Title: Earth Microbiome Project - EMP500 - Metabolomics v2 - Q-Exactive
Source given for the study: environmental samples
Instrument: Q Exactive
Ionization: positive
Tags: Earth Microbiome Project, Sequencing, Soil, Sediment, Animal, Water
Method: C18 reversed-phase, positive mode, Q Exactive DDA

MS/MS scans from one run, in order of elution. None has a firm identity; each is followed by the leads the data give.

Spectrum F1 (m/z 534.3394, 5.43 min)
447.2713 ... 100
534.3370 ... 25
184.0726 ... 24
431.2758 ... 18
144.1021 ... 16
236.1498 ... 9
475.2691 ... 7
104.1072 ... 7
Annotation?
Low-mass fragments fit 144.1021 C7H14NO2+, 104.1072 C5H14NO+. Formula candidates: C28H49NNaO7+ 0.30. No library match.

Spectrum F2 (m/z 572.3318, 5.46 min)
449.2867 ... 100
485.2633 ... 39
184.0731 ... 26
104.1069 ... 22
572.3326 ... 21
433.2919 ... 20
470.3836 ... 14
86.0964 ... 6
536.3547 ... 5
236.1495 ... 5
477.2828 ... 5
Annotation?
Formula candidates: C27H52NNaO8P+ 0.54. Top candidate: [M+Na]+ of C27H52NO8P. Under C27H52NNaO8P+: fragments: 485.2633 C23H43NaO7P+, 433.2919 C24H42NaO5+, 104.1069 C5H14NO+. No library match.

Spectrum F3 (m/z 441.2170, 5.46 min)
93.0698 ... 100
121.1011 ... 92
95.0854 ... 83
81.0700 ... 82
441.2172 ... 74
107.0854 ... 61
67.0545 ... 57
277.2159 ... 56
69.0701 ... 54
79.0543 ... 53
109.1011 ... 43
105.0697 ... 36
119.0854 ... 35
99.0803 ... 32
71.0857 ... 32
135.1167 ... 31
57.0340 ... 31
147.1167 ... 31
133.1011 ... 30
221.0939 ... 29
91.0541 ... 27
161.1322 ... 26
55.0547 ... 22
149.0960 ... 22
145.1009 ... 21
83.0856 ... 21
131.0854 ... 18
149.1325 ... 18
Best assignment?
Low-mass fragments fit 109.1011 C8H13+, 107.0854 C8H11+, 95.0854 C7H11+, 93.0698 C7H9+, 81.0700 C6H9+, 79.0543 C6H7+, 69.0701 C5H9+, 67.0545 C5H7+. No formula scored well. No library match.

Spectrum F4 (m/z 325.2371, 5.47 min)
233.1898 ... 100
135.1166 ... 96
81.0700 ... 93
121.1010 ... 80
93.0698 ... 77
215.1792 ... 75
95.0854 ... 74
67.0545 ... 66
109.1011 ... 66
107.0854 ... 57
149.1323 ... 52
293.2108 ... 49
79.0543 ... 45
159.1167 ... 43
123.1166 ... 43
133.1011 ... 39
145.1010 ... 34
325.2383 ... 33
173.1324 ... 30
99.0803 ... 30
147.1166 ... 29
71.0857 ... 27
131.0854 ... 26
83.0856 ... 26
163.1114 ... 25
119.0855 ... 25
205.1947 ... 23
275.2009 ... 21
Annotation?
Mass differences fit CH4O to 293.2108. Peaks explained: 233.1898 C16H25O+, 81.0700 C6H9+. Likely the lipid MG 16:3 (C19H32O4, [M+H]+). Estimated probability 0.86.

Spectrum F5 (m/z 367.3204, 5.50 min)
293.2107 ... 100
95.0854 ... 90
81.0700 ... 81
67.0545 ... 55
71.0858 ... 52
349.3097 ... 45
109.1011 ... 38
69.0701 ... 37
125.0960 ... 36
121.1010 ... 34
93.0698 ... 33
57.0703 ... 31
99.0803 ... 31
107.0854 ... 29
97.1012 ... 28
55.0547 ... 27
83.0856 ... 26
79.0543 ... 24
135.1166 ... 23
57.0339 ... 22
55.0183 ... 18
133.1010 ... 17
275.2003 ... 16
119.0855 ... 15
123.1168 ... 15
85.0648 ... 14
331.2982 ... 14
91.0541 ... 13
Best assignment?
Mass differences fit H2O to 349.3097, 2 H2O to 331.2982. Peaks explained: 95.0854 C7H11+, 81.0700 C6H9+, 71.0858 C5H11+, 67.0545 C5H7+. Likely formula C23H42O3 ([M+H]+, ion C23H43O3+). Estimated probability 0.71.

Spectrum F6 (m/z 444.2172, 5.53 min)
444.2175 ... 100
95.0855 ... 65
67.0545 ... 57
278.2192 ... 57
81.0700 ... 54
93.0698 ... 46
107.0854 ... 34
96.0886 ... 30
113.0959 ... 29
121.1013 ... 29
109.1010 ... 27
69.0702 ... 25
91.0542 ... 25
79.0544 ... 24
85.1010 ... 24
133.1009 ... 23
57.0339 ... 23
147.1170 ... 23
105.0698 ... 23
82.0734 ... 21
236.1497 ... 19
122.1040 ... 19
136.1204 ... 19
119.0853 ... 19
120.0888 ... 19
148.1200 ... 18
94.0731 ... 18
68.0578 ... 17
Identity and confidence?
Low-mass fragments fit 113.0959 C7H13O+, 109.1010 C8H13+, 107.0854 C8H11+, 95.0855 C7H11+, 93.0698 C7H9+, 81.0700 C6H9+, 69.0702 C5H9+, 67.0545 C5H7+. No formula scored well. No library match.

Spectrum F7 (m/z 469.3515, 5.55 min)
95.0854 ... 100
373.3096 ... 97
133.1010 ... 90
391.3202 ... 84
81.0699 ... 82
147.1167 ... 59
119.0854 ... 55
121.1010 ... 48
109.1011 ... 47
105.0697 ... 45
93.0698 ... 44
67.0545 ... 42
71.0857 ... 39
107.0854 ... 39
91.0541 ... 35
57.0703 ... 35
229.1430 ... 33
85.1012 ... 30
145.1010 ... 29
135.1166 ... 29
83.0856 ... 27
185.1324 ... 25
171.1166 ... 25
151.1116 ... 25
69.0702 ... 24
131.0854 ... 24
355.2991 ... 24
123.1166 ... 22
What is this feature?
Peaks explained: 391.3202 C25H43O3+, 373.3096 C25H41O2+, 95.0854 C7H11+, 81.0699 C6H9+. Ion formula probably C27H49O6+. Estimated probability 0.82.

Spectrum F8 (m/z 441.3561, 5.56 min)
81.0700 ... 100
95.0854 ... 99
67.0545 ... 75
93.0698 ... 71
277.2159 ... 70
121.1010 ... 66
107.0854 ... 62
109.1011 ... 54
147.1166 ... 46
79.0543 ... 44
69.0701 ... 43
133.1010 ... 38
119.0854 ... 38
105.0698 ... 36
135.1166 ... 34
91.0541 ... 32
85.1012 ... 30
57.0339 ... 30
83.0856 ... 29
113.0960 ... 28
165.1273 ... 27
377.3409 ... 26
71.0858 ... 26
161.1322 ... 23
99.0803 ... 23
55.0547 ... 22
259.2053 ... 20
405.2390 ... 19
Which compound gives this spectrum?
Mass differences fit CH2O2 + H2O to 377.3409. Formula candidates: C26H49O5+ 0.55. Top candidate: [M+H]+ of C26H48O5. Under C26H49O5+: main product ions: 95.0854 C7H11+, 81.0700 C6H9+. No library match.

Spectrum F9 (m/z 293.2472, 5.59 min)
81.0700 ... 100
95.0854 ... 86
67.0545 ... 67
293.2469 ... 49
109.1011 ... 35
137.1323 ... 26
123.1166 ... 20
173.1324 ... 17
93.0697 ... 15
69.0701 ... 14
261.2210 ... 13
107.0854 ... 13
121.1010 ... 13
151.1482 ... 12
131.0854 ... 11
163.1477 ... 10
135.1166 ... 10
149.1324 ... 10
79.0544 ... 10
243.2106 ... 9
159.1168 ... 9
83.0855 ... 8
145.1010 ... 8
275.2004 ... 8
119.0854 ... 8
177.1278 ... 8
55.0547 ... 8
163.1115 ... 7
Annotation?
Mass differences fit CH4O to 261.2210. Peaks explained: 95.0854 C7H11+, 81.0700 C6H9+. A weak lead: FA 18:3 methyl ester, C19H32O2, [M+H]+. Estimated probability 0.59.

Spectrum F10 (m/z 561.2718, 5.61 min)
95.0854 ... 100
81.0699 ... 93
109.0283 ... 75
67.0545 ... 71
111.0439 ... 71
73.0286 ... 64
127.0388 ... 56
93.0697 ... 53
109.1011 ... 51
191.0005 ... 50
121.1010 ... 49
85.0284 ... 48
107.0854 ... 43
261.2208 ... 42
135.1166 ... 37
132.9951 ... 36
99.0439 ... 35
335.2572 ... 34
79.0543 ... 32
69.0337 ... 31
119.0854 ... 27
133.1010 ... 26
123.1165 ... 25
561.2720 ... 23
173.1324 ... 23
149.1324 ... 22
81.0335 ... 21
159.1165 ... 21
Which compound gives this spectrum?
Assigned ions: 109.0283 C6H5O2+, 95.0854 C7H11+, 81.0699 C6H9+, 67.0545 C5H7+. Ion formula probably C27H45O10S+. Estimated probability 0.76.

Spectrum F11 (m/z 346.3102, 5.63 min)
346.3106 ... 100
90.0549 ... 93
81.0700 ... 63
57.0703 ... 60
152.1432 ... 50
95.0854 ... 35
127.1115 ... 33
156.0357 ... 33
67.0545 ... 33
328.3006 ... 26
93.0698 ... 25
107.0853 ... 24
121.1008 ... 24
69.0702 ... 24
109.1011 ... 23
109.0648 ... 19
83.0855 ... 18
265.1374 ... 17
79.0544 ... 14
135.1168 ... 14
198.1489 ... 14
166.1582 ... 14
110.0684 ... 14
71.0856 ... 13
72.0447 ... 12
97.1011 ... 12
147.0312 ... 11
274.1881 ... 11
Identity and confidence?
Mass differences fit H2O to 328.3006. Main product ions: 152.1432 C10H18N+, 81.0700 C6H9+, 57.0703 C4H9+. Ion formula probably C23H40NO+. Estimated probability 0.73.

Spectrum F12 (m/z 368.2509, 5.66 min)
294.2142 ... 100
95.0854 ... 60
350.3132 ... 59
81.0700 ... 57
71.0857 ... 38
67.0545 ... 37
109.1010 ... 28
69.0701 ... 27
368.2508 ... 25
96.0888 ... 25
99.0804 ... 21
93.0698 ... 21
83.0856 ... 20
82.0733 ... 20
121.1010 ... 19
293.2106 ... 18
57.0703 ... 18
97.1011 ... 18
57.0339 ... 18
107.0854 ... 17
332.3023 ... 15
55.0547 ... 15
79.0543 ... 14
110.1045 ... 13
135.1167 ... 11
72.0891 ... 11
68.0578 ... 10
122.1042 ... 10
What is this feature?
Ion formula probably C21H35O5+. What was isolated is the M+1 isotope of that ion. Estimated probability 0.83.

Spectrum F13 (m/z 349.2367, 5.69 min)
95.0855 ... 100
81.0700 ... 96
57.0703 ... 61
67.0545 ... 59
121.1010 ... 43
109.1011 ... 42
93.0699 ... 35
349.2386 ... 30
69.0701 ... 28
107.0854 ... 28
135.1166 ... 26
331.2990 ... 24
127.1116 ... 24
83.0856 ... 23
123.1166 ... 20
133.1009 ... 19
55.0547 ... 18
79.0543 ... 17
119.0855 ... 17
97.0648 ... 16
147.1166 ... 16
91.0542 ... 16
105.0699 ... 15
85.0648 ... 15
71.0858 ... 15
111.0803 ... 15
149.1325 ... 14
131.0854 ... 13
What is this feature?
The ion is C21H33O4+. This scan alone may not settle the call. Estimated probability 0.98.

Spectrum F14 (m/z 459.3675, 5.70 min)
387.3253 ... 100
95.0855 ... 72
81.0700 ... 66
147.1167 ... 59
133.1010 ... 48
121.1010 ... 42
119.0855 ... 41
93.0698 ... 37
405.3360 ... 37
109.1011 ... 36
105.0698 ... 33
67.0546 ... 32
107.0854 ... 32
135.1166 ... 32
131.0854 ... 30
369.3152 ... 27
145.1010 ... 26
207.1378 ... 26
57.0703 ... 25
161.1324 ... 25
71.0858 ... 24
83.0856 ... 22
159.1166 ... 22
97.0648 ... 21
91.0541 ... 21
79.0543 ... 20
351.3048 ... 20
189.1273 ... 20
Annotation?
Mass differences fit 3 H2O to 405.3360. A weak lead: FA 26:1;O4, C26H50O6, [M+H]+. This scan alone may not settle the call. Estimated probability 0.52.

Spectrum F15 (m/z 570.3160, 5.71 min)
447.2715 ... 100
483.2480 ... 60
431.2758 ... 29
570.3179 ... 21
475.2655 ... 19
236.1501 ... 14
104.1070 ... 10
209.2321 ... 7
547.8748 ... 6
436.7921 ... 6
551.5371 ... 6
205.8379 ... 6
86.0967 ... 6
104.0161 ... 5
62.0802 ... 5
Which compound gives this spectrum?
Low-mass fragments fit 104.1070 C5H14NO+, 86.0967 C5H12N+. No formula scored well. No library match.

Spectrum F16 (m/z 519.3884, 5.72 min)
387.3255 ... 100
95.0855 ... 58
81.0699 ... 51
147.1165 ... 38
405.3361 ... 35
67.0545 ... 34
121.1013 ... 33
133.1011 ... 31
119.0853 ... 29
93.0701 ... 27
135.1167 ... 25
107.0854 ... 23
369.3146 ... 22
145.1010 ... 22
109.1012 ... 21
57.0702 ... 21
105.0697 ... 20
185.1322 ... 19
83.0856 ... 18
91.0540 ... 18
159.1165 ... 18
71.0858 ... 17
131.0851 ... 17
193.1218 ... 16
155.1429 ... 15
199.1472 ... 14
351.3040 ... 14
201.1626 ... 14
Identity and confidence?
Formula candidates: C28H55O8+ 0.82. Top candidate: [M+H]+ of C28H54O8. Under C28H55O8+: fragments: 387.3255 C26H43O2+, 95.0855 C7H11+, 81.0699 C6H9+. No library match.

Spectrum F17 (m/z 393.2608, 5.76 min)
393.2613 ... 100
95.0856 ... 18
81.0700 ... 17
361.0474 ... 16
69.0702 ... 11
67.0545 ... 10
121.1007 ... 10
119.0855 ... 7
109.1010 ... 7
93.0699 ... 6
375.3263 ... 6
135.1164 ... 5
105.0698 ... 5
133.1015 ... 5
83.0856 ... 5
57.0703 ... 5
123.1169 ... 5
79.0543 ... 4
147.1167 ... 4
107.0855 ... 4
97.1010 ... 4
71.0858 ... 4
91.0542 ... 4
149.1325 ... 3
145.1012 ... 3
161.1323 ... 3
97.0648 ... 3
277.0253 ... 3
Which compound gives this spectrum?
Ion formula probably C21H38NaO5+. This ion alone may not settle the call. Estimated probability 0.54.

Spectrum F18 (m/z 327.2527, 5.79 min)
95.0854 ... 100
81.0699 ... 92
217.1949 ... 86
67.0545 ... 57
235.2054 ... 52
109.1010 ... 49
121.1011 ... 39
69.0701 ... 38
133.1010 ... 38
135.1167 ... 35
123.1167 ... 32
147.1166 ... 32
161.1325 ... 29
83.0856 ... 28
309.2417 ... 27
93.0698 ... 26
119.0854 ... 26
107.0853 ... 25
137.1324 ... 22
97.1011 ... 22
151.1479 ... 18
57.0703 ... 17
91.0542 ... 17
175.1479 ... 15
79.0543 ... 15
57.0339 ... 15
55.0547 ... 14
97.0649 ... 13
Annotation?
Mass differences fit H2O to 309.2417. Fragments: 217.1949 C16H25+, 95.0854 C7H11+, 81.0699 C6H9+. A weak lead: MG 16:2, C19H34O4, [M+H]+. Estimated probability 0.68.

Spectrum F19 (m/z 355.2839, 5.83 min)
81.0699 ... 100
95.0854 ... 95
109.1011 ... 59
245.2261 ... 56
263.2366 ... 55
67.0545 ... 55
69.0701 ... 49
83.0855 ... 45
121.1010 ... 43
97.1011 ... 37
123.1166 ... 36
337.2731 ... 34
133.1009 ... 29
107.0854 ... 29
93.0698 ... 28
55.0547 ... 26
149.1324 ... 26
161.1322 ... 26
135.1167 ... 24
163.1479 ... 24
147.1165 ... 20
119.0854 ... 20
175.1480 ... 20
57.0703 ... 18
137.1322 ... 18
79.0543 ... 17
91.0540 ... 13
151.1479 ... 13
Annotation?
Mass differences fit H2O to 337.2731. Fragment formulas: 245.2261 C18H29+, 109.1011 C8H13+, 95.0854 C7H11+, 81.0699 C6H9+. Likely formula C21H38O4 ([M+H]+, ion C21H39O4+). Estimated probability 0.97.
